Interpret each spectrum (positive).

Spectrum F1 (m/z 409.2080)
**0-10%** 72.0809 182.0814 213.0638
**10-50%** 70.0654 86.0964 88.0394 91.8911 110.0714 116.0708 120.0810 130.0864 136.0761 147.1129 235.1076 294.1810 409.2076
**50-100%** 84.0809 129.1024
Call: [M+H]+ of C19H28N4O6; a weak lead is Asp-Phe-Lys, NCCCCC(NC(=O)C(Cc1ccccc1)NC(=O)C(N)CC(=O)O)C(=O)O or something close to it. Likely class: Polypeptides. Estimated probability 0.62. Elutes at 29 s.
Structure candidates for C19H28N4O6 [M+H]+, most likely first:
- Asp-Phe-Lys, NCCCCC(NC(=O)C(Cc1ccccc1)NC(=O)C(N)CC(=O)O)C(=O)O 0.62
- not listed 0.38

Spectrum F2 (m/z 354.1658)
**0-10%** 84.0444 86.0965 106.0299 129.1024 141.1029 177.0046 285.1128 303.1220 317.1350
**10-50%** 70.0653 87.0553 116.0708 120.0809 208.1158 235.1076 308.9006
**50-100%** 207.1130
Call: [M+H]+ of C16H23N3O6; a weak lead is Ser-Phe-Thr, CC(O)C(NC(=O)C(Cc1ccccc1)NC(=O)C(N)CO)C(=O)O or something close to it. Estimated probability 0.50. Elutes at 57 s.
Structure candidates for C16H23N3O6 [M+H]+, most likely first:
- Ser-Phe-Thr, CC(O)C(NC(=O)C(Cc1ccccc1)NC(=O)C(N)CO)C(=O)O 0.50
- Phe-Ser-Thr, CC(O)C(NC(=O)C(CO)NC(=O)C(N)Cc1ccccc1)C(=O)O 0.04
- not listed 0.46

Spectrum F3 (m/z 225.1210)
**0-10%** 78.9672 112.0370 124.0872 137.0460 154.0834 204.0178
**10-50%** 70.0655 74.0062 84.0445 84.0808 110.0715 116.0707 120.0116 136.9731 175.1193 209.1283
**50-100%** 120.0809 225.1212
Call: Ion C9H18N2NaO3+, likely [M+Na]+ of C9H18N2O3; structure open. A better scan would help confirm this. Estimated probability 0.92. Elutes at 25 s.
Structure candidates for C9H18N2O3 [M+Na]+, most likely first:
- Ala-Leu, CC(C)CC(NC(=O)C(C)N)C(=O)O 0.29
- Leu-ala, CC(C)CC(N)C(=O)NC(C)C(=O)O 0.13
- Ala-Ile, CCC(C)C(NC(=O)C(C)N)C(=O)O 0.12
- not listed 0.46

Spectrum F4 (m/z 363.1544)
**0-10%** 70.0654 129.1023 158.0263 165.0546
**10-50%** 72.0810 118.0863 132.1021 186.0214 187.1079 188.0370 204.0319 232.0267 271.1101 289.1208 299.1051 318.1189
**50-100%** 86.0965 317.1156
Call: Low-mass fragments fit 132.1021 C6H14NO2+, 129.1023 C6H13N2O+, 118.0863 C5H12NO2+, 86.0965 C5H12N+, 72.0810 C4H10N+, 70.0654 C4H8N+. Commonly read as 86.0965 (leucine or isoleucine immonium), though other structures fit. Elutes at 22 s.

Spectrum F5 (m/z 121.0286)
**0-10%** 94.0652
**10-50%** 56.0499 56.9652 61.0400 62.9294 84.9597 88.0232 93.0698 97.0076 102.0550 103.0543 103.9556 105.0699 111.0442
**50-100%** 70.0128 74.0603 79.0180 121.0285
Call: Losses from the precursor: C2H2O to 79.0180. Ion formula probably C7H5O2+. Some main peaks are unassigned, so the spectrum may be mixed. Elutes at 49 s.

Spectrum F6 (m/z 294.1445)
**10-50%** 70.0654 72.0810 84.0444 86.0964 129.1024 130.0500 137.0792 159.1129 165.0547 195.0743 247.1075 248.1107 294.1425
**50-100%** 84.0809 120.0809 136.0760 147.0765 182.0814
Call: Likely Phe-Gln, NC(=O)CCC(NC(=O)C(N)Cc1ccccc1)C(=O)O or a close isomer (C14H19N3O4, [M+H]+). Estimated probability 0.76. Elutes at 30 s.
Structure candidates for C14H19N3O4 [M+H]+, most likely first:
- Phe-Gln, NC(=O)CCC(NC(=O)C(N)Cc1ccccc1)C(=O)O 0.38
- not listed 0.62

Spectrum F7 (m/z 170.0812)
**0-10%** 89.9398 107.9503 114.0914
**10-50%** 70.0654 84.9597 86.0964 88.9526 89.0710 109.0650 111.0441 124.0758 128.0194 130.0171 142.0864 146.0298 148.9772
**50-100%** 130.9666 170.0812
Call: Losses from the precursor: CO to 142.0864, CH2O2 to 124.0758. Ion formula probably C8H12NO3+. Elutes at 42 s.

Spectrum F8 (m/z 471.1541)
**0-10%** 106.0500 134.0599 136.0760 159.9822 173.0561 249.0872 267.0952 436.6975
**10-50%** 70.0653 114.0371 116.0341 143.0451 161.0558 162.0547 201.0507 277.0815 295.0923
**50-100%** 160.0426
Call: Low-mass fragments fit 173.0561 C6H9N2O4+, 143.0451 C5H7N2O3+, 136.0760 C8H10NO+, 116.0341 C4H6NO3+, 106.0500 C3H8NO3+, 70.0653 C4H8N+. Tentative formulas, best first: C19H27N4O8S+ (score 0.12, explains 89%). Elutes at 45 s.

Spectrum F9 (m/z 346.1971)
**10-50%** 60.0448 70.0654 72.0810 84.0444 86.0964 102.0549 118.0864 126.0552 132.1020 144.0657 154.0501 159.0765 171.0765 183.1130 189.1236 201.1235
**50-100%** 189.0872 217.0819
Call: [M+H]+ of C15H27N3O6; a weak lead is Glu-Val-Val, CC(C)C(NC(=O)C(NC(=O)C(N)CCC(=O)O)C(C)C)C(=O)O or something close to it. Estimated probability 0.55. Elutes at 56 s.
Structure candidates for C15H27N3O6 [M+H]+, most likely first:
- Glu-Val-Val, CC(C)C(NC(=O)C(NC(=O)C(N)CCC(=O)O)C(C)C)C(=O)O 0.55
- not listed 0.45

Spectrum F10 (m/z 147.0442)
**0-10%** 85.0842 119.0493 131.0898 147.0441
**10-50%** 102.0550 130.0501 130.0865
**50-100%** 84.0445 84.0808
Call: Low-mass fragments fit 84.0808 C5H10N+, 84.0445 C4H6NO+. Commonly read as 84.0808 (lysine or pipecolate immonium), 84.0445 (glutamate or glutamine fragment), though other structures fit. Elutes at 21 s.

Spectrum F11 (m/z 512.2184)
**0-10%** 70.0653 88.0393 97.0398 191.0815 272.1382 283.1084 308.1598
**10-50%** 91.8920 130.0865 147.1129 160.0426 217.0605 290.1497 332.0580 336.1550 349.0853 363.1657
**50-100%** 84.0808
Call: Low-mass fragments fit 147.1129 C6H15N2O2+, 130.0865 C6H12NO2+, 97.0398 C4H5N2O+, 88.0393 C3H6NO2+, 84.0808 C5H10N+, 70.0653 C4H8N+. Commonly read as 84.0808 (lysine or pipecolate immonium), though other structures fit. Elutes at 39 s.

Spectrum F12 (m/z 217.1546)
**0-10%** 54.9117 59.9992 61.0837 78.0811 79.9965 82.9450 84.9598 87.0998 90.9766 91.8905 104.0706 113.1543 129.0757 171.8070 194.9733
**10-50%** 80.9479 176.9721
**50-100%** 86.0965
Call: The ion is C10H21N2O3+. A better scan would help confirm this. Estimated probability 0.97. Elutes at 76 s.

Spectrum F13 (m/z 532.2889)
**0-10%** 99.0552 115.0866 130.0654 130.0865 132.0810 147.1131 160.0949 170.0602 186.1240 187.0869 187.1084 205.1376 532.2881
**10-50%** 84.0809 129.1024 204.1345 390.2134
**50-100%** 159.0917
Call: [M+H]+ of C25H37N7O6; a weak lead is CC(N)C(=O)NC(C)C(=O)NC(Cc1c[nH]c2ccccc12)C(=O)NCC(=O)NC(CCCCN)C(=O)O or something close to it. Estimated probability 0.70. Elutes at 54 s.
Structure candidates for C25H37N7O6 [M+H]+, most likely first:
- CC(N)C(=O)NC(C)C(=O)NC(Cc1c[nH]c2ccccc12)C(=O)NCC(=O)NC(CCCCN)C(=O)O 0.70
- not listed 0.30

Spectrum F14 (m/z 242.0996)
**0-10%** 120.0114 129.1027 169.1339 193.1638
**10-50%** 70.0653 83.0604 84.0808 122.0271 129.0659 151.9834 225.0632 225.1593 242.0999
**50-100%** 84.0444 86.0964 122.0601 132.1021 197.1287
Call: Ion formula probably C9H17NNaO5+. A better scan would help confirm this. Estimated probability 0.76. Elutes at 38 s.
Structure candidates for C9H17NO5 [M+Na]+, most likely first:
- pantothenic acid, CC(C)(CO)C(O)C(=O)NCCC(=O)O 0.20
- not listed 0.80

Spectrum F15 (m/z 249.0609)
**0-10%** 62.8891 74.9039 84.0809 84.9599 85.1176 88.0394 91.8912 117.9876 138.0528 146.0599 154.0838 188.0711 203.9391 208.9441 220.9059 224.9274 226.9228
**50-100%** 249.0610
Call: Low-mass fragments fit 88.0394 C3H6NO2+. Elutes at 66 s.

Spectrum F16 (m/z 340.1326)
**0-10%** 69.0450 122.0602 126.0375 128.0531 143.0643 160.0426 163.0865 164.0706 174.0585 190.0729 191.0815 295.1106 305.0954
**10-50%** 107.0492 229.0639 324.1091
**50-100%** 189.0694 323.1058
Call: Losses from the precursor: NH3 to 323.1058. Likely CC1(C)SC(CNC(=O)C(N)c2ccc(O)cc2)NC1C(=O)O (C15H21N3O4S, [M+H]+). Estimated probability 0.73. Elutes at 49 s.
Structure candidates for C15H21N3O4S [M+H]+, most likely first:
- CC1(C)SC(CNC(=O)C(N)c2ccc(O)cc2)NC1C(=O)O 0.73
- not listed 0.27

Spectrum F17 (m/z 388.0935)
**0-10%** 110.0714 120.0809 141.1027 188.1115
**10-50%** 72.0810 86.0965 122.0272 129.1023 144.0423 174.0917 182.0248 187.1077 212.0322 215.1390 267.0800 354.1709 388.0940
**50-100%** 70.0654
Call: Likely Amoxicillin, CC1(C)SC2C(NC(=O)C(N)c3ccc(O)cc3)C(=O)N2C1C(=O)O or a close isomer (C16H19N3O5S, [M+Na]+). Estimated probability 0.89. Elutes at 40 s.
Structure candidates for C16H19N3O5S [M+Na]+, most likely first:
- Amoxicillin, CC1(C)SC2C(NC(=O)C(N)c3ccc(O)cc3)C(=O)N2C1C(=O)O 0.47
- CC1(C(=O)O)CSC2C(NC(=O)C(N)c3ccc(O)cc3)C(=O)N2C1 0.05
- CC1(C)SC2C(NC(=O)C(N)c3ccccc3O)C(=O)N2C1C(=O)O 0.04
- not listed 0.44

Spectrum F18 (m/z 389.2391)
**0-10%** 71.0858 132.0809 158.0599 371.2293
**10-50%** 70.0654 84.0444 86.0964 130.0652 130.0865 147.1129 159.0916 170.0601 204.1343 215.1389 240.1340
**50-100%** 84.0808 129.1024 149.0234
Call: [M+H]+ of C17H32N4O6; a weak lead is Lys-Glu-Ile, CCC(C)C(NC(=O)C(CCC(=O)O)NC(=O)C(N)CCCCN)C(=O)O or something close to it. Likely class: Polypeptides. Estimated probability 0.51. Elutes at 29 s.

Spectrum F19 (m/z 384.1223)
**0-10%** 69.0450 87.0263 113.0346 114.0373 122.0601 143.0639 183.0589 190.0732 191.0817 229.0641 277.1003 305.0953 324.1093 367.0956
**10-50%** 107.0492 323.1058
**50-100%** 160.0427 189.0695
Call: [M+H]+ of C16H21N3O6S; a weak lead is amoxicilloic acid, CC1(C)SC(C(NC(=O)C(N)c2ccc(O)cc2)C(=O)O)NC1C(=O)O or something close to it. Estimated probability 0.58. Elutes at 29 s.
Structure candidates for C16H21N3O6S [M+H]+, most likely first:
- amoxicilloic acid, CC1(C)SC(C(NC(=O)C(N)c2ccc(O)cc2)C(=O)O)NC1C(=O)O 0.58
- not listed 0.42

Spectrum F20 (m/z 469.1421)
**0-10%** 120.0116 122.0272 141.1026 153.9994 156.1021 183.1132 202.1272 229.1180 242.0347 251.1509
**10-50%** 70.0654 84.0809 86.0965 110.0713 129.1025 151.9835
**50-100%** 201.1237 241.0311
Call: Ion formula probably C16H29N4O8S2+. Estimated probability 0.55. Elutes at 25 s.
Structure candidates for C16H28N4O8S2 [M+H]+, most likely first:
- CC(C)C(NC(=O)C(N)CCC(=O)O)C(=O)NC(CSSCC(N)C(=O)O)C(=O)O (in silico) 0.06
- CC(C)CC(NC(=O)C(N)CC(=O)O)C(=O)NC(CSSCC(N)C(=O)O)C(=O)O (in silico) 0.03
- CCC(C)C(NC(=O)C(N)CC(=O)O)C(=O)NC(CSSCC(N)C(=O)O)C(=O)O (in silico) 0.03
- not listed 0.88

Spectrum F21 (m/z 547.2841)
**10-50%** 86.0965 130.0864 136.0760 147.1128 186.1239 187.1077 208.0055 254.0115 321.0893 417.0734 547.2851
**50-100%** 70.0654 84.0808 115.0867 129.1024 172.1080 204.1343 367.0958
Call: Low-mass fragments fit 172.1080 C7H14N3O2+, 147.1128 C6H15N2O2+, 136.0760 C8H10NO+, 129.1024 C6H13N2O+, 115.0867 C5H11N2O+, 86.0965 C5H12N+, 84.0808 C5H10N+, 70.0654 C4H8N+. Commonly read as 136.0760 (tyrosine immonium), 86.0965 (leucine or isoleucine immonium), 84.0808 (lysine or pipecolate immonium), though other structures fit. Elutes at 20 s.

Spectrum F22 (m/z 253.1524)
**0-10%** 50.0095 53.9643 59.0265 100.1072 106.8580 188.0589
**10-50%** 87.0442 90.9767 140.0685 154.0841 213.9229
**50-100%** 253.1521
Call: The ion is C11H22N2NaO3+. A better scan would help confirm this. Elutes at 69 s.

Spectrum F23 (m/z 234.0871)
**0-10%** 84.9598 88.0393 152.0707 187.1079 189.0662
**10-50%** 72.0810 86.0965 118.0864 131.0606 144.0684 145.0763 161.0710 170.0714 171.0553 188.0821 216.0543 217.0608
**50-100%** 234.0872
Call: Losses from the precursor: NH3 to 217.0608, CH3NO to 189.0662, CH2O2 to 188.0821, CH2O2 + H2O to 170.0714. Ion C11H12N3O3+, likely [M+H]+ of C11H11N3O3; structure open. Estimated probability 0.72. Elutes at 23 s.
Structure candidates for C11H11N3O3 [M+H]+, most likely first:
- 1-nitroso-tryptophan, NC(Cc1cn(N=O)c2ccccc12)C(=O)O 0.26
- 2-amino-3-hydroxy-3-quinoxalin-2-ylpropanoic acid, NC(C(=O)O)C(O)c1cnc2ccccc2n1 0.09
- 2-amino-3-(6-imino-7-oxo-1H-indol-3-yl)propanoic acid, N=C1C=Cc2c(CC(N)C(=O)O)c[nH]c2C1=O 0.05
- not listed 0.60

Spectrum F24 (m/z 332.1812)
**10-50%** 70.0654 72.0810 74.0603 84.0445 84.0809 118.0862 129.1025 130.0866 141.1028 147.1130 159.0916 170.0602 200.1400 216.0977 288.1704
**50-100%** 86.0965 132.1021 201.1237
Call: Losses from the precursor: C5H8O4 to 200.1400, C8H13NO5 to 129.1025. Ion formula probably C14H26N3O6+. Estimated probability 0.77. Elutes at 24 s.

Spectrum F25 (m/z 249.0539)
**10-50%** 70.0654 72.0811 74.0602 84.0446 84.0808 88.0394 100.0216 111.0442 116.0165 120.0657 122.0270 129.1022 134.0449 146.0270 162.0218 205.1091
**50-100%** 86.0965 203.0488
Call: Losses from the precursor: CH2O2 to 203.0488. Ion C8H13N2O5S+, likely [M+H]+ of C8H12N2O5S; structure open. A better scan would help confirm this. Estimated probability 0.88. Elutes at 26 s.
Structure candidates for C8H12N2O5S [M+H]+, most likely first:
- CC1(C(=O)O)NC(C(=O)NCC(=O)O)CS1 (in silico) 0.07
- O=C(O)CNC(=O)C1CSCC(C(=O)O)N1 (in silico) 0.05
- not listed 0.88

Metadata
Organism or sample type: Homo sapiens
Acquired on: Q Exactive
Study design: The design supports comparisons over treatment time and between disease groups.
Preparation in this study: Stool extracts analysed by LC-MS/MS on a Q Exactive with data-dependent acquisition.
Run details: time: week 3; material: feces; clinical group: ulcerative colitis
Dataset: Untargeted Metabolomics Samples UCSD
MassIVE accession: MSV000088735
